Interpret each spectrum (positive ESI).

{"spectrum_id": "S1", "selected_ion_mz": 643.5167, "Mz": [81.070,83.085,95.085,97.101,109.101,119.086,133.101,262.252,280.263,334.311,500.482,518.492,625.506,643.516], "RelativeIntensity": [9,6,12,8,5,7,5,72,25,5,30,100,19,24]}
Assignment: Likely formula C36H71N2O5P ([M+H]+, ion C36H72N2O5P+). Eluted at 18.8 min.
Assigned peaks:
  81.070 = C6H9+
  83.085 = C6H11+
  95.085 = C7H11+
  97.101 = C7H13+
  109.101 = C8H13+
  119.086 = C9H11+
  133.101 = C10H13+
  262.252 = C18H32N+
  280.263 = C18H34NO+
  334.311 = C22H40NO+
  500.482 = C34H62NO+
  518.492 = C34H64NO2+
  625.506 = C36H70N2O4P+ (H2O lost)
  643.516 = C36H72N2O5P+ precursor
Chance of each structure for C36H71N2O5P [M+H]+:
  0.57 CCCCCCCCCC=CCCC=CC(O)C(COP(=O)(O)CCN)NC(=O)CCCCCCCCCCCCCCC
  0.43 something else

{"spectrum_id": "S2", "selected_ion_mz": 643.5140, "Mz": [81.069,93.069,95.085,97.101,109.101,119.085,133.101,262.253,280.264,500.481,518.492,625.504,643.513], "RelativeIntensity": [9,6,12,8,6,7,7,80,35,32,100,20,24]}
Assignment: Likely formula C36H71N2O5P ([M+H]+, ion C36H72N2O5P+). Eluted at 17.9 min.
Assigned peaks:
  81.069 = C6H9+
  93.069 = C7H9+
  95.085 = C7H11+
  97.101 = C7H13+
  109.101 = C8H13+
  119.085 = C9H11+
  133.101 = C10H13+
  262.253 = C18H32N+
  280.264 = C18H34NO+
  500.481 = C34H62NO+
  518.492 = C34H64NO2+
  625.504 = C36H70N2O4P+ (H2O lost)
  643.513 = C36H72N2O5P+ precursor
Chance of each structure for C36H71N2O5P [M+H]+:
  0.57 CCCCCCCCCC=CCCC=CC(O)C(COP(=O)(O)CCN)NC(=O)CCCCCCCCCCCCCCC
  0.43 something else

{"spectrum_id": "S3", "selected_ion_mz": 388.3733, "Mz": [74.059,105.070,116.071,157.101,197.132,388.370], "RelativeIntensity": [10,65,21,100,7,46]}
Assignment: By mass alone: 157.101 C12H13+, 116.071 C5H10NO2+, 105.070 C8H9+, 74.059 C3H8NO+. Formula: undetermined. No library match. Eluted at 17.8 min.

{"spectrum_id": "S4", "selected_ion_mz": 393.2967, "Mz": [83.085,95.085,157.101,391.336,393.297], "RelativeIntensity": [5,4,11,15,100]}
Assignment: The ion is C22H42NaO4+. This ion alone may not settle the call. Eluted at 18.5 min.
Assigned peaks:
  83.085 = C6H11+
  95.085 = C7H11+
  157.101 = C12H13+
  393.297 = C22H42NaO4+ precursor

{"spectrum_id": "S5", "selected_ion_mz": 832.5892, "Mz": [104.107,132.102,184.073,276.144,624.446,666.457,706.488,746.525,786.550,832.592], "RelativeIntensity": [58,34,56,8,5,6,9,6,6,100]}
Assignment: Precursor loses C2H6O to 786.550. By mass alone: 132.102 C6H14NO2+, 104.107 C5H14NO+. Often a marker: 104.107 (choline); isomers are possible. Formula: undetermined. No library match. Eluted at 20.0 min.

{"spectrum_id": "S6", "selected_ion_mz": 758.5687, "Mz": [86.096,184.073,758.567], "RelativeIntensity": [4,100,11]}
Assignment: Likely the lipid PC 34:2 (C42H80NO8P, [M+H]+). Eluted at 19.8 min.
Assigned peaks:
  86.096 = C5H12N+
  758.567 = C42H81NO8P+ precursor

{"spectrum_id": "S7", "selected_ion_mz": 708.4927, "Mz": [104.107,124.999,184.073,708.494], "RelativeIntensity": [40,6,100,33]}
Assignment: Tentatively the lipid LPC 32:6 (C40H70NO7P, [M+H]+). Eluted at 17.9 min.
Assigned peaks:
  104.107 = C5H14NO+
  124.999 = C2H6O4P+
  708.494 = C40H71NO7P+ precursor

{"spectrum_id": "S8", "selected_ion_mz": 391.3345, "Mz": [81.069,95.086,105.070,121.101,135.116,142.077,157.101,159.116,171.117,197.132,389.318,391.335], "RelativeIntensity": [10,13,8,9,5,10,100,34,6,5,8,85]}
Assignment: Ion formula probably C29H43+. This ion alone may not settle the call. Eluted at 17.8 min.
Assigned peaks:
  81.069 = C6H9+
  95.086 = C7H11+
  105.070 = C8H9+
  121.101 = C9H13+
  135.116 = C10H15+
  142.077 = C11H10+•
  157.101 = C12H13+
  159.116 = C12H15+
  171.117 = C13H15+
  197.132 = C15H17+
  391.335 = C29H43+ precursor

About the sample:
Organism: Orbicella faveolata
Acquired on: impact II
Preparation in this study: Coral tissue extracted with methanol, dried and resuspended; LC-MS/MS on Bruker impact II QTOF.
Run details: material: coral tissue extract; treatment: amoxicillin and epoxy; health: healthy (SCTLD absent); time: Fall; setting: ECA
Project: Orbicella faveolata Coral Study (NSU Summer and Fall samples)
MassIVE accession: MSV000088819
